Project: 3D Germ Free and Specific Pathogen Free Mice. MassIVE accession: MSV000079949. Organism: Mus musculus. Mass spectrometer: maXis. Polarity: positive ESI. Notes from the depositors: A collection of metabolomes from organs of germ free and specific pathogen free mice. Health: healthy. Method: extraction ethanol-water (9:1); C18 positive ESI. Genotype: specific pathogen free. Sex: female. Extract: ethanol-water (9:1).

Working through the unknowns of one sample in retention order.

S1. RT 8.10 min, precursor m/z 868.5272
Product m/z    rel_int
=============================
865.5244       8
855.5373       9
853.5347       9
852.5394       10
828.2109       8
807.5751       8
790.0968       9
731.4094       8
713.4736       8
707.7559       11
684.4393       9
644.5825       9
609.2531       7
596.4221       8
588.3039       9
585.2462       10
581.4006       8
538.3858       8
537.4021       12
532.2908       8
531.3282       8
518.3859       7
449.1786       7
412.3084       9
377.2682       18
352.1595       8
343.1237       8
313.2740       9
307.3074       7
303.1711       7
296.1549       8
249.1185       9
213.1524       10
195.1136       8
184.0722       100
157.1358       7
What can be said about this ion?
Ion formula probably C46H79NO12P+. A better scan would help confirm this.
Peak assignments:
  731.4094 = C37H64O12P+
  713.4736 = C39H70O9P+
  596.4221 = C37H59NO3P+
  585.2462 = C28H42O11P+
  531.3282 = C24H52O10P+
  518.3859 = C31H52NO5+
  377.2682 = C23H37O4+
  352.1595 = C14H26NO9+
  313.2740 = C19H37O3+
  303.1711 = C15H28O4P+
  195.1136 = C8H20O3P+
Possible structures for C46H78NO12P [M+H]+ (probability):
  CCC=CCC=CCC=CCC=CCCCCC(=O)OC(COC(=O)CCCC=CCC1C(O)CC(O)OC1C=CC(O)CCCCC)COP(=O)([O-])OCC[N+](C)(C)C 0.10
  CCC=CCC=CCC=CCC=CCCCCC(=O)OCC(COP(=O)([O-])OCC[N+](C)(C)C)OC(=O)CCCC=CCC1C(O)CC(O)OC1C=CC(O)CCCCC 0.09
  CCCCCC(O)C=CC=CC=CC=CC(O)C(O)CCCC(=O)OC(COC(=O)CCCCCCCCc1oc(CCC)c(C)c1C)COP(=O)([O-])OCC[N+](C)(C)C 0.04
  other 0.77

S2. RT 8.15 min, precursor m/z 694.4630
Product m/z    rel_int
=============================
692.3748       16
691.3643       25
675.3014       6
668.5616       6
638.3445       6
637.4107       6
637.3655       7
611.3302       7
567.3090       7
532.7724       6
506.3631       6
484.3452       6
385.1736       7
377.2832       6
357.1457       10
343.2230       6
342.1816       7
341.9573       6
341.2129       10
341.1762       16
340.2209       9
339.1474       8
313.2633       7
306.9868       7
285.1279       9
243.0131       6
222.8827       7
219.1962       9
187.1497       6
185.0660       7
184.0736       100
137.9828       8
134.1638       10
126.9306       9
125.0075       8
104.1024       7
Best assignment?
A weak lead: PS 29:0, C35H68NO10P, [M+H]+.
Peak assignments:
  506.3631 = C26H53NO6P+
  357.1457 = C17H26O6P+
  343.2230 = C15H36O6P+
  341.2129 = C22H29O3+
  341.1762 = C21H25O4+
  285.1279 = C21H17O+
  219.1962 = C12H27O3+
  185.0660 = C5H13O7+
  125.0075 = C2H5O6+

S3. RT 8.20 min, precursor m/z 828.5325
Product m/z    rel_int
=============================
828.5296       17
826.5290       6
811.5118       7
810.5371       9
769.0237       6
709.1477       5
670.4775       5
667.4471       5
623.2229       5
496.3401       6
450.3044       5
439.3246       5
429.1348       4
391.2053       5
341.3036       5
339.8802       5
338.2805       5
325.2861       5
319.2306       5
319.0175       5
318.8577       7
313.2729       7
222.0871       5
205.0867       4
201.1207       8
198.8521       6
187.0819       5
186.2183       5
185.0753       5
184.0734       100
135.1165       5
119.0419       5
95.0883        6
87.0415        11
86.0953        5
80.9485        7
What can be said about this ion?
Ion formula probably C44H79NO11P+. A better scan would help confirm this.
Peak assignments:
  828.5296 = C44H79NO11P+ precursor
  811.5118 = C44H76O11P+
  667.4471 = C41H64O5P+
  496.3401 = C24H51NO7P+
  439.3246 = C22H47O8+
  341.3036 = C21H41O3+
  338.2805 = C17H41NO3P+
  313.2729 = C19H37O3+
  205.0867 = C12H13O3+
  135.1165 = C10H15+
Possible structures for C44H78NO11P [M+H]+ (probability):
  CCCCCC=CCC1C(=CC2OC2CCCC(=O)OC(COC(=O)CCCCCCCCCCCCCCC)COP(=O)([O-])OCC[N+](C)(C)C)C(=O)CC1O 0.27
  CCC=CCC(O)C=CC1C2CC(OO2)C1CC=CCCCC(=O)OC(COC(=O)CCCCCCCCCCCCCCC)COP(=O)([O-])OCC[N+](C)(C)C 0.05
  other 0.68

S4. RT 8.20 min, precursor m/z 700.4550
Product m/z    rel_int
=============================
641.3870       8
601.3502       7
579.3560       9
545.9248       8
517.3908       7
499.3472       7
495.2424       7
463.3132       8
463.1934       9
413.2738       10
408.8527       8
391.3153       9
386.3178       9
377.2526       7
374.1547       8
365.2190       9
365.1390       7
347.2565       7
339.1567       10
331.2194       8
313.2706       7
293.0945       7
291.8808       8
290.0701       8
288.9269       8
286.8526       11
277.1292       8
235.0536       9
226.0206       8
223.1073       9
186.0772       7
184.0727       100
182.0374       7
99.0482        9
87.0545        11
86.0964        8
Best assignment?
Ion formula probably C37H67NO9P+. Another ion of the same compound would help confirm this.
Peak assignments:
  601.3502 = C31H54O9P+
  517.3908 = C32H53O5+
  365.1390 = C22H21O5+
  347.2565 = C22H35O3+
  339.1567 = C14H28O7P+
  86.0964 = C5H12N+

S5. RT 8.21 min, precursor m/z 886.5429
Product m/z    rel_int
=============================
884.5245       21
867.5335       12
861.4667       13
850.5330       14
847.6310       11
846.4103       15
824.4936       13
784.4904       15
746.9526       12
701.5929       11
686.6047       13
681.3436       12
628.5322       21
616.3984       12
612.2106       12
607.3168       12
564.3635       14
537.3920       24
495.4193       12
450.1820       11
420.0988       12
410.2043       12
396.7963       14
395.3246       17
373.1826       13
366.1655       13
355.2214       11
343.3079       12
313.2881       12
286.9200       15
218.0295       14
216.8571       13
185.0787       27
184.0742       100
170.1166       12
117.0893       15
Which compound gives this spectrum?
Ion formula probably C46H81NO13P+.
Peak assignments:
  784.4904 = C45H71NO8P+
  686.6047 = C44H80NO4+
  628.5322 = C40H70NO4+
  616.3984 = C32H59NO8P+
  564.3635 = C28H55NO8P+
  450.1820 = C26H29NO4P+
  420.0988 = C23H19NO5P+
  373.1826 = C28H23N+•
  366.1655 = C15H29NO7P+
  313.2881 = C23H37+
  218.0295 = C7H8NO7+
  170.1166 = C9H16NO2+

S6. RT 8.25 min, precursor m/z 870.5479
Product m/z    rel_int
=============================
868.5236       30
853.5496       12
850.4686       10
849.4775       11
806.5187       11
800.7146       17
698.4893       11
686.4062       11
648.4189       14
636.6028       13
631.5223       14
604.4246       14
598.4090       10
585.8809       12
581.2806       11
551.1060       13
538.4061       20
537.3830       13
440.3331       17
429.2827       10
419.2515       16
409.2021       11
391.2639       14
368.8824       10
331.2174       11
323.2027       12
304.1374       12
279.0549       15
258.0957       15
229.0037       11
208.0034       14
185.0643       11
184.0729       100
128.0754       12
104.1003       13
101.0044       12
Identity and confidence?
Likely formula C46H80NO12P ([M+H]+, ion C46H81NO12P+). A better scan would help confirm this.
Peak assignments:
  853.5496 = C46H80NO11P+•
  806.5187 = C41H77NO12P+
  698.4893 = C39H71O8P+•
  686.4062 = C35H61NO10P+
  631.5223 = C40H72O3P+
  537.3830 = C34H51NO4+•
  440.3331 = C32H42N+
  429.2827 = C23H41O7+
  409.2021 = C25H29O5+
  391.2639 = C27H35O2+
  258.0957 = C11H16NO6+

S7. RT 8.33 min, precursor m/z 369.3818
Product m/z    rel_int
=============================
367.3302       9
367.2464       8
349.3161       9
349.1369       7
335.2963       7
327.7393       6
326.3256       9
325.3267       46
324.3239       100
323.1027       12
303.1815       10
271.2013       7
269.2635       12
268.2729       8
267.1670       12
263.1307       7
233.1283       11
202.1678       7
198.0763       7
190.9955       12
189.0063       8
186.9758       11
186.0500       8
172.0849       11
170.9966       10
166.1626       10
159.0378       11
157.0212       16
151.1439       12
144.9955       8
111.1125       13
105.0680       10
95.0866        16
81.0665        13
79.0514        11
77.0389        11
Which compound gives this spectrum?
Ion formula probably C23H49N2O+. A better scan would help confirm this. Some main peaks are unassigned, so the spectrum may be mixed.

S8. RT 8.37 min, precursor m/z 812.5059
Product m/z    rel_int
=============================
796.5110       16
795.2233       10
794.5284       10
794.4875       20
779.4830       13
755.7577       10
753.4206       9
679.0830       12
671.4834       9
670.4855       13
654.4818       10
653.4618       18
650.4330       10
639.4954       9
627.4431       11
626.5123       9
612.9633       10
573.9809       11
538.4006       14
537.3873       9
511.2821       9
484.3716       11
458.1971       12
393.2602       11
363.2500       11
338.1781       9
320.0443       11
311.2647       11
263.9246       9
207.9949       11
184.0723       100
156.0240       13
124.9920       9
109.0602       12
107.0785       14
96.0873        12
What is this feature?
Ion formula probably C41H76NNaO11P+. Another ion of the same compound would help confirm this.

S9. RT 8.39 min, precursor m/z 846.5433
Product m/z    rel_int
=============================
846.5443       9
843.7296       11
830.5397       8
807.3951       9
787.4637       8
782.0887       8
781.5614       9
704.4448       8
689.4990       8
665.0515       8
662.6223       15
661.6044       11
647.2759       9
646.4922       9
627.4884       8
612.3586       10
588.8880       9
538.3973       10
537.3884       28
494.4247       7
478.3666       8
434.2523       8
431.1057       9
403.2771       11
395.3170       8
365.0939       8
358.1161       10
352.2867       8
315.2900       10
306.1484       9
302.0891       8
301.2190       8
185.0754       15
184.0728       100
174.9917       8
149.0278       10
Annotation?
Ion formula probably C44H81NO12P+. A better scan would help confirm this.
Peak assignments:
  846.5443 = C44H81NO12P+ precursor
  661.6044 = C42H79NO4+•
  538.3973 = C27H56NO9+
  537.3884 = C28H58O7P+
  478.3666 = C25H53NO5P+
  395.3170 = C24H43O4+
  358.1161 = C16H23O7P+•
  352.2867 = C21H38NO3+
  315.2900 = C19H39O3+
Possible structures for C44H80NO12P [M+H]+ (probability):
  CCCCCCCCCCCCCCCC(=O)OCC(COP(=O)([O-])OCC[N+](C)(C)C)OC(=O)CCCC=CCC1C2CC(OO2)C1C=CC(CCCCC)OO 0.03
  CCCCCCC=CCCCCCCCC(=O)OC(COC(=O)CCCC=CCC1C(O)CC(O)OC1C=CC(O)CCCCC)COP(=O)([O-])OCC[N+](C)(C)C 0.03
  CCCCCCC=CCCCCCCCC(=O)OCC(COP(=O)([O-])OCC[N+](C)(C)C)OC(=O)CCCC=CCC1C(O)CC(O)OC1C=CC(O)CCCCC 0.03
  CCC=CCC(O)C=CC1OC(O)CC(O)C1CC=CCCCC(=O)OC(COC(=O)CCCCCCCCCCCCCCC)COP(=O)([O-])OCC[N+](C)(C)C 0.03
  other 0.88

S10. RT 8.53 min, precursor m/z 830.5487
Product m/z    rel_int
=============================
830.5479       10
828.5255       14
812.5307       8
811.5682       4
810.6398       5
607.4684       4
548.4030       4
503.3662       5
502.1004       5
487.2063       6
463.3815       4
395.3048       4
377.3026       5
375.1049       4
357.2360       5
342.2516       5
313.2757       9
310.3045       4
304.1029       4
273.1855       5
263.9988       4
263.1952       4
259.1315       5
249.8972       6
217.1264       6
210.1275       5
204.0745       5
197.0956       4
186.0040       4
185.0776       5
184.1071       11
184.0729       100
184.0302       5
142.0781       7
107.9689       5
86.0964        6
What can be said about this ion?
Ion formula probably C44H81NO11P+. A better scan would help confirm this.
Peak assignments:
  830.5479 = C44H81NO11P+ precursor
  607.4684 = C33H68O7P+
  503.3662 = C31H52O3P+
  487.2063 = C23H36O9P+
  377.3026 = C24H41O3+
  375.1049 = C12H24O11P+
  304.1029 = C12H18NO8+
  273.1855 = C18H25O2+
  210.1275 = C15H16N+
  197.0956 = C14H13O+
  186.0040 = C6H4NO6+
  86.0964 = C5H12N+

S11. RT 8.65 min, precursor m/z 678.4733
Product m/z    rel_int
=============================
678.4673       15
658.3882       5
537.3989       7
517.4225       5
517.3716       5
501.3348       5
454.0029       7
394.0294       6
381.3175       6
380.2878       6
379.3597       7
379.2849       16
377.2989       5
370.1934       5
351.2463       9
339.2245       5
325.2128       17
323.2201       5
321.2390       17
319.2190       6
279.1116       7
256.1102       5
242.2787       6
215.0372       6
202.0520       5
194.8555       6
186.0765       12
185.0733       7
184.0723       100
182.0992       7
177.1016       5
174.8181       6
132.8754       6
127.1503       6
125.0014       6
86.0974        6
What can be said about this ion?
A weak lead: PC 27:1;O, C35H68NO9P, [M+H]+. A better scan would help confirm this.
Peak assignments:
  678.4673 = C35H69NO9P+ precursor
  517.4225 = C33H57O4+
  501.3348 = C27H50O6P+
  379.2849 = C23H39O4+
  325.2128 = C15H34O5P+
  323.2201 = C19H31O4+
  256.1102 = C12H19NO3P+
  86.0974 = C5H12N+

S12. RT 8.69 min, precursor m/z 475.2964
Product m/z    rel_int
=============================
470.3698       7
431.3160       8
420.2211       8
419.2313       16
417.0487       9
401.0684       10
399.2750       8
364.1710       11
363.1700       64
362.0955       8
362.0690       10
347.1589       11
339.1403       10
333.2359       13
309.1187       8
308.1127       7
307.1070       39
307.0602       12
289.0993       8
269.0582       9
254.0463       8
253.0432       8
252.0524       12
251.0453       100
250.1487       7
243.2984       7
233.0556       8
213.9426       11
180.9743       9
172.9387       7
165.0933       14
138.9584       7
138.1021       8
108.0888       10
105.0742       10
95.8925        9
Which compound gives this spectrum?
Ion formula probably C28H44O4P+. Class: Organic phosphoric acids and derivatives.
Peak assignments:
  363.1700 = C20H28O4P+
  289.0993 = C16H18O3P+
  251.0453 = C12H12O4P+
Possible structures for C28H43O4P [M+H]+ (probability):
  CC(C)(C)CC(C)(C)c1ccc(OP(=O)(O)Oc2ccc(C(C)(C)CC(C)(C)C)cc2)cc1 0.29
  bis(4-octylphenyl) hydrogen phosphate, CCCCCCCCc1ccc(OP(=O)(O)Oc2ccc(CCCCCCCC)cc2)cc1 0.05
  bis(2,4-ditert-butylphenyl) hydrogen phosphate, CC(C)(C)c1ccc(OP(=O)(O)Oc2ccc(C(C)(C)C)cc2C(C)(C)C)c(C(C)(C)C)c1 0.05
  bis(4-tert-butylphenyl) 2-ethylhexyl phosphate, CCCCC(CC)COP(=O)(Oc1ccc(C(C)(C)C)cc1)Oc1ccc(C(C)(C)C)cc1 0.04
  other 0.57

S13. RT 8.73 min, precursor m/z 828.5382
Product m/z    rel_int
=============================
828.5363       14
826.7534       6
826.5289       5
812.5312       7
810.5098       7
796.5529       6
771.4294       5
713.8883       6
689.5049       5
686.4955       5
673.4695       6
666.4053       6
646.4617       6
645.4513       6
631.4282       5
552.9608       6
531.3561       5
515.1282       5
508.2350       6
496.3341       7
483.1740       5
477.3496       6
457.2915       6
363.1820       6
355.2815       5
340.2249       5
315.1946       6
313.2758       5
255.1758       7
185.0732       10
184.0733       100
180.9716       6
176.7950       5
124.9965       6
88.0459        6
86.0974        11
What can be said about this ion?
Likely formula C44H78NO11P ([M+H]+, ion C44H79NO11P+). Class: Glycerophospholipids.
Peak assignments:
  673.4695 = C40H65O8+
  477.3496 = C29H50O3P+
  457.2915 = C21H46O8P+
  363.1820 = C20H27O6+
  340.2249 = C15H35NO5P+
  255.1758 = C18H23O+
  86.0974 = C5H12N+
Possible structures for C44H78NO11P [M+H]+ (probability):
  CCCCCC=CCC1C(=CC2OC2CCCC(=O)OC(COC(=O)CCCCCCCCCCCCCCC)COP(=O)([O-])OCC[N+](C)(C)C)C(=O)CC1O 0.30
  CCC=CCC(O)C=CC1C2CC(OO2)C1CC=CCCCC(=O)OC(COC(=O)CCCCCCCCCCCCCCC)COP(=O)([O-])OCC[N+](C)(C)C 0.06
  other 0.64

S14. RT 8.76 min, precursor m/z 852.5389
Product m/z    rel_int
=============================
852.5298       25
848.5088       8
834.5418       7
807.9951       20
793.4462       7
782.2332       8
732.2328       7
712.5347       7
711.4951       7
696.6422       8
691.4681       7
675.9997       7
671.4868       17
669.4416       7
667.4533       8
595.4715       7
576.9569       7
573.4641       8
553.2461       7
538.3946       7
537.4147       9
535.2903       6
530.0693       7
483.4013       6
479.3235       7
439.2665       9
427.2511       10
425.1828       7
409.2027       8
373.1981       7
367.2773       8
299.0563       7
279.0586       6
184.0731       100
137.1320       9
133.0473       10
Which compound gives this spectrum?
A weak lead: PC 38:7;O3, C46H78NO11P, [M+H]+.
Peak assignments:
  852.5298 = C46H79NO11P+ precursor
  711.4951 = C40H72O8P+
  691.4681 = C40H68O7P+
  537.4147 = C32H57O6+
  439.2665 = C24H39O7+
  409.2027 = C25H29O5+
  373.1981 = C15H34O8P+
  299.0563 = C16H11O6+
  137.1320 = C10H17+

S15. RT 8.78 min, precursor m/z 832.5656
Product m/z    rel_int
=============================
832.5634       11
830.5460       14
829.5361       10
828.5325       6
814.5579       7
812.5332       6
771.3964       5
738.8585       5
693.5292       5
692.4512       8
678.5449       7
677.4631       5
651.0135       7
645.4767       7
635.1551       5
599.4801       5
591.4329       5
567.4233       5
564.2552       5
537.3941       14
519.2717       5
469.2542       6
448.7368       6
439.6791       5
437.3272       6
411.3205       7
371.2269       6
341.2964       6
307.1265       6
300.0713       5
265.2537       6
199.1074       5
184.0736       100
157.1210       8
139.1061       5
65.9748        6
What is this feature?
Likely formula C44H82NO11P ([M+H]+, ion C44H83NO11P+).
Peak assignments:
  832.5634 = C44H83NO11P+ precursor
  814.5579 = C44H81NO10P+
  693.5292 = C41H73O8+
  692.4512 = C35H67NO10P+
  678.5449 = C37H77NO7P+
  599.4801 = C35H68O5P+
  567.4233 = C33H59O7+
  564.2552 = C25H43NO11P+
  519.2717 = C25H44O9P+
  469.2542 = C21H42O9P+
  437.3272 = C26H45O5+
  300.0713 = C12H14NO8+
  265.2537 = C18H33O+
Possible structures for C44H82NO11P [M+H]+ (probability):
  p-isopgf2-pc, CCCCCCCCCCCCCCCC(=O)OCC(COP(=O)([O-])OCC[N+](C)(C)C)OC(=O)CCCC=CCC1C(O)CC(O)C1C=CC(O)CCCCC 0.19
  other 0.81

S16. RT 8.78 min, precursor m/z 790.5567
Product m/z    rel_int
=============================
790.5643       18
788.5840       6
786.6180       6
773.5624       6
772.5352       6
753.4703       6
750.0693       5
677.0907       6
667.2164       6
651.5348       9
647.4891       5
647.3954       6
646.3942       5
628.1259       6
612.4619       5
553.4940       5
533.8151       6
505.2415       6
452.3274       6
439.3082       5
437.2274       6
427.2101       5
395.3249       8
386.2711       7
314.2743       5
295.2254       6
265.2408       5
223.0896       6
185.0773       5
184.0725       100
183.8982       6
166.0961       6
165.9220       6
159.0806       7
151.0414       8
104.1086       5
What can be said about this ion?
Likely formula C42H80NO10P ([M+H]+, ion C42H81NO10P+). Class: Glycerophospholipids.
Peak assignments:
  790.5643 = C42H81NO10P+ precursor
  647.4891 = C39H67O7+
  647.3954 = C33H60O10P+
  612.4619 = C31H67NO8P+
  452.3274 = C26H47NO3P+
  437.2274 = C20H38O8P+
  386.2711 = C24H36NO3+
  295.2254 = C18H31O3+
  159.0806 = C11H11O+
